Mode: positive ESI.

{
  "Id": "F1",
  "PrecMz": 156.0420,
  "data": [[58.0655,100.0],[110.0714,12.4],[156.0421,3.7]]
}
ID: C3H11NO4P+; most likely C3H10NO4P as [M+H]+. No structure assigned. Likely class: Organic phosphoric acids and derivatives. Elutes at 1.1 min.
Candidates for C3H10NO4P [M+H]+, with the chance of each: N-Methylethanolamine phosphate, CNCCOP(=O)(O)O, p=41%; not listed, p=59%
Peaks: 58.0655 C3H8N+ (loss of H3PO4); 156.0421 C3H11NO4P+ precursor

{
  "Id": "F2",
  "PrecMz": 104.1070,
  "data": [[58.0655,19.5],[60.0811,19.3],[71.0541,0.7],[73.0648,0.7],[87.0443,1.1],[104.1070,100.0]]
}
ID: [M]+ of C5H14NO; best candidate, uncertain: Choline, C[N+](C)(C)CCO. Likely class: Organonitrogen compounds. Elutes at 1.1 min.
Candidates for C5H14NO [M]+, with the chance of each: Choline, C[N+](C)(C)CCO, p=61%; not listed, p=39%
Peaks: 58.0655 C3H8N+ (loss of C2H6O); 60.0811 C3H10N+ (loss of C2H4O); 104.1070 C5H14NO+ precursor

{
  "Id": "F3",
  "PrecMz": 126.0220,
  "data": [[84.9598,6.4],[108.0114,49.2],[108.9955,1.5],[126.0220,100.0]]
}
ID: [M+H]+ of C2H7NO3S, probably Taurine, NCCS(=O)(=O)O. Likely class: Organic sulfonic acids and derivatives. Elutes at 1.2 min.
Candidates for C2H7NO3S [M+H]+, with the chance of each: Taurine, NCCS(=O)(=O)O, p=77%; not listed, p=23%
Peaks: 108.0114 C2H6NO2S+ (loss of H2O); 126.0220 C2H8NO3S+ precursor

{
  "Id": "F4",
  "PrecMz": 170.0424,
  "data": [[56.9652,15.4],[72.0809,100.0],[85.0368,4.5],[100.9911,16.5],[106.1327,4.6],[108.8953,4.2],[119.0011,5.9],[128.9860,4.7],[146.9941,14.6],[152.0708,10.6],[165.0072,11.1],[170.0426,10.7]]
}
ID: Ion formula probably C5H9NNaO4+. This ion alone may not settle the call. Much of the strong signal is not assigned to this ion. Elutes at 1.3 min.

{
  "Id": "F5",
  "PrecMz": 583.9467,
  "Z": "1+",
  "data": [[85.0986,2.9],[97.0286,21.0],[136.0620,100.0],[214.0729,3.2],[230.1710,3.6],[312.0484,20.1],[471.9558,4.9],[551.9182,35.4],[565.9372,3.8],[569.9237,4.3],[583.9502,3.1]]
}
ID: By mass alone: 136.0620 C5H6N5+, 97.0286 C5H5O2+. Commonly read as 136.0620 (protonated adenine), though other structures fit. Formula: undetermined. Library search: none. Elutes at 1.3 min.

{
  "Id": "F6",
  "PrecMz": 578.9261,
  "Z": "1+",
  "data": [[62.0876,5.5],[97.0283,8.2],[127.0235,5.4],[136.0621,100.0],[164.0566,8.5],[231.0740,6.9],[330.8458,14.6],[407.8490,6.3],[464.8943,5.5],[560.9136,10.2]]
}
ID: By mass alone: 164.0566 C6H6N5O+, 136.0621 C5H6N5+, 97.0283 C5H5O2+. Commonly read as 136.0621 (protonated adenine), though other structures fit. Formula: undetermined. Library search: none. Elutes at 1.3 min.

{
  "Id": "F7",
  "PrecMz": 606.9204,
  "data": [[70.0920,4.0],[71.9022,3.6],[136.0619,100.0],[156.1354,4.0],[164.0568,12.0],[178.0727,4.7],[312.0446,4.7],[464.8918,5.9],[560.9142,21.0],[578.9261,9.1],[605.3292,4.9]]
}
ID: Mass differences fit CH2O2 to 560.9142. By mass alone: 164.0568 C6H6N5O+, 136.0619 C5H6N5+. Commonly read as 136.0619 (protonated adenine), though other structures fit. Formula: undetermined. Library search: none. Elutes at 1.4 min.

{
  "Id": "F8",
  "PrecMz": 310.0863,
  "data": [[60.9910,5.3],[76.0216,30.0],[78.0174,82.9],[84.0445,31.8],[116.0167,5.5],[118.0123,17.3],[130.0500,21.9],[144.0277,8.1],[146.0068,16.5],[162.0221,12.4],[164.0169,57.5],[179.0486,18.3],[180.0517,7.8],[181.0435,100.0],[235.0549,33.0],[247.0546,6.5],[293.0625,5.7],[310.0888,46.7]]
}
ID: Mass differences fit C2H5NO2 to 235.0549, C5H7NO3 to 181.0435. By mass alone: 130.0500 C5H8NO3+, 84.0445 C4H6NO+. Commonly read as 84.0445 (glutamate or glutamine fragment), though other structures fit. Formula: undetermined. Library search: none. Elutes at 1.4 min.

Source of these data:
Acquired on: Q Exactive HF
Preparation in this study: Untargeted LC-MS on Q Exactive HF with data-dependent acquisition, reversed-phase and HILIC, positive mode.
Run details: run type: pooled QC; method: reversed-phase LC, positive mode, DDA
Project: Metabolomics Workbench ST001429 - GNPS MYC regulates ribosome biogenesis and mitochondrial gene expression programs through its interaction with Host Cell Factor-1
